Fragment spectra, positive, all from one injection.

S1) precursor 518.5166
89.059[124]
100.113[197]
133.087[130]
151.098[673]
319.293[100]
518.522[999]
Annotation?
Fragments with one fitting formula: 100.113 C6H14N+, 89.059 C4H9O2+. Retention 7.4 min.

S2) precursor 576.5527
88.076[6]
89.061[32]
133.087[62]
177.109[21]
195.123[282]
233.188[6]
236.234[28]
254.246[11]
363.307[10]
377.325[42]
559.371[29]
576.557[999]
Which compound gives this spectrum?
Tentative composition C34H74NO5+. This scan alone may not settle the call. Estimated probability 0.60. Retention 7.4 min.
Ranked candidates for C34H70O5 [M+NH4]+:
  CCCCCCCCCCCCCCCCCCCCCCCCCCOCCOCCOCCOCCO (in silico) (0.09)
  CCCCCCCCCCCCCOCCOCCOCCOCCOCCCCCCCCCCCCC (0.04)
  other (0.87)
Assigned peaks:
  195.123: C8H19O5+
  377.325: C21H45O5+ (loss of C13H29N)
  576.557: precursor

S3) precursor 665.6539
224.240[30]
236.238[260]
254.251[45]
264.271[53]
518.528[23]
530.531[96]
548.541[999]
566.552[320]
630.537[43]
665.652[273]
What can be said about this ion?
Likely the lipid Cer 42:2;O2 (C42H81NO3, [M+NH4]+). Estimated probability 0.75. Retention 7.4 min.
Assigned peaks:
  236.238: C16H30N+
  264.271: C18H34N+
  548.541: C36H70NO2+ (loss of C6H15NO)
  566.552: C36H72NO3+ (loss of C6H13N)
  665.652: precursor

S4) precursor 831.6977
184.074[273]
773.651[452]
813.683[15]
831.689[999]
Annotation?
Likely the lipid SM 42:1;O3 (C47H95N2O7P, [M+H]+). This scan alone may not settle the call. Estimated probability 0.70. Retention 7.4 min.
Assigned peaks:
  184.074: C5H15NO4P+
  773.651: C44H90N2O6P+ (loss of C3H6O)
  831.689: precursor

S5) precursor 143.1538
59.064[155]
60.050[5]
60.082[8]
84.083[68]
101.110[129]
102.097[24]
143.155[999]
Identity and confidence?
Tentative composition C8H19N2+. This spectrum alone may not be enough to confirm it. Retention 7.5 min.

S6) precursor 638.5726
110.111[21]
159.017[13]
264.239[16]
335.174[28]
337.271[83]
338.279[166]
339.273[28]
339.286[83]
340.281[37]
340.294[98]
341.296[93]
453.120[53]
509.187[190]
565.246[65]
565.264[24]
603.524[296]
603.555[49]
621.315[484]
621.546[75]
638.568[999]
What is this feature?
Composition C39H76NO5+; not identified further. This scan alone may not settle the call. Retention 7.6 min.

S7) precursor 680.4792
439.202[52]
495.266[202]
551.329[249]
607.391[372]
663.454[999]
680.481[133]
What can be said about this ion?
Likely Tris(2,4-di-tert-butylphenyl)phosphate, CC(C)(C)c1ccc(OP(=O)(Oc2ccc(C(C)(C)C)cc2C(C)(C)C)Oc2ccc(C(C)(C)C)cc2C(C)(C)C)c(C(C)(C)C)c1 (C42H63O4P, [M+NH4]+). Estimated probability 0.73. Retention 7.6 min.
Ranked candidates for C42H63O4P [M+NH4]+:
  Tris(2,4-di-tert-butylphenyl)phosphate, CC(C)(C)c1ccc(OP(=O)(Oc2ccc(C(C)(C)C)cc2C(C)(C)C)Oc2ccc(C(C)(C)C)cc2C(C)(C)C)c(C(C)(C)C)c1 (0.73)
  tris(3,5-ditert-butylphenyl) phosphate, CC(C)(C)c1cc(OP(=O)(Oc2cc(C(C)(C)C)cc(C(C)(C)C)c2)Oc2cc(C(C)(C)C)cc(C(C)(C)C)c2)cc(C(C)(C)C)c1 (0.04)
  other (0.23)
Assigned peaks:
  439.202: C26H32O4P+
  495.266: C30H40O4P+ (loss of C12H27N)
  551.329: C34H48O4P+ (loss of C8H19N)
  607.391: C38H56O4P+ (loss of C4H11N)
  663.454: C42H64O4P+ (loss of NH3)
  680.481: precursor

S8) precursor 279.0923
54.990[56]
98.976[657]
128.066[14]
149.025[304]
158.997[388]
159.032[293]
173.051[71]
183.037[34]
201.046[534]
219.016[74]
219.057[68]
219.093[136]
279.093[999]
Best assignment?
Reads as metal adduct ion. Estimated probability 0.56. Retention 7.6 min.

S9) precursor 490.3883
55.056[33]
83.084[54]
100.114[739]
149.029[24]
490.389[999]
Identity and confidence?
Tentative composition C30H52NO4+. This scan alone may not settle the call. Retention 7.6 min.

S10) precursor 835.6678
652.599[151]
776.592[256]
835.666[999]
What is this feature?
[M+Na]+ of SM 42:2;O2, C47H93N2O6P. Estimated probability 0.95. Retention 7.7 min.
Assigned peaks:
  776.592: C44H84NNaO6P+ (loss of C3H9N)
  835.666: precursor

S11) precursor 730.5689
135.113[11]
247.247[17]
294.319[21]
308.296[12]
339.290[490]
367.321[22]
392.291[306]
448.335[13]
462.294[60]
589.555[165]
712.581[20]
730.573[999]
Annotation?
A weak lead: PE O-36:2, C41H80NO7P, [M+H]+. Estimated probability 0.54. Retention 7.7 min.
Assigned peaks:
  339.290: C21H39O3+
  367.321: C23H43O3+
  392.291: C20H43NO4P+
  589.555: C39H73O3+ (loss of C2H8NO4P)
  730.573: precursor

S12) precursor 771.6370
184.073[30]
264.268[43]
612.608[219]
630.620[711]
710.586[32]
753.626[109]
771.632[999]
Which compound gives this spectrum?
Precursor loses H2O to 753.626, C2H8NO4P to 630.620. Retention 7.7 min.

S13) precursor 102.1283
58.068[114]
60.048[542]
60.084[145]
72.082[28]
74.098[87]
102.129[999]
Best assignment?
Tentative composition C6H16N+. Retention 7.8 min.

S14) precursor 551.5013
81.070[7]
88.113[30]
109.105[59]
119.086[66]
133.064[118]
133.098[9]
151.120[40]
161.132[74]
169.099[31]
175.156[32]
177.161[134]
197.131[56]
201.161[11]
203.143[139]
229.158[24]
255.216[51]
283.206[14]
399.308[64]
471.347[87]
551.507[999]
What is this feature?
Fragments with one fitting formula: 119.086 C9H11+, 88.113 C5H14N+, 81.070 C6H9+. Retention 7.9 min.

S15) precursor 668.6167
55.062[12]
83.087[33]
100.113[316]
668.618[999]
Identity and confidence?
Tentative composition C41H82NO5+. Estimated probability 0.53. Retention 7.9 min.
Assigned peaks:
  100.113: C6H14N+
  668.618: precursor

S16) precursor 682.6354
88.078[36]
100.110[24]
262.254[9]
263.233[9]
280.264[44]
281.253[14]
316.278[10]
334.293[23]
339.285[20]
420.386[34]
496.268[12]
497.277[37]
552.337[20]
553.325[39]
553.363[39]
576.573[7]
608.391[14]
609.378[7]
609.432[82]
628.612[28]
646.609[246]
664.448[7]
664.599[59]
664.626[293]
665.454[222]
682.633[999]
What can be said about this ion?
Tentative composition C42H84NO5+. This scan alone may not settle the call. Retention 7.9 min.

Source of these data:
Source: Homo sapiens
Clinical group: scleroderma with PAH
Material: plasma
Treatment: rest
Method: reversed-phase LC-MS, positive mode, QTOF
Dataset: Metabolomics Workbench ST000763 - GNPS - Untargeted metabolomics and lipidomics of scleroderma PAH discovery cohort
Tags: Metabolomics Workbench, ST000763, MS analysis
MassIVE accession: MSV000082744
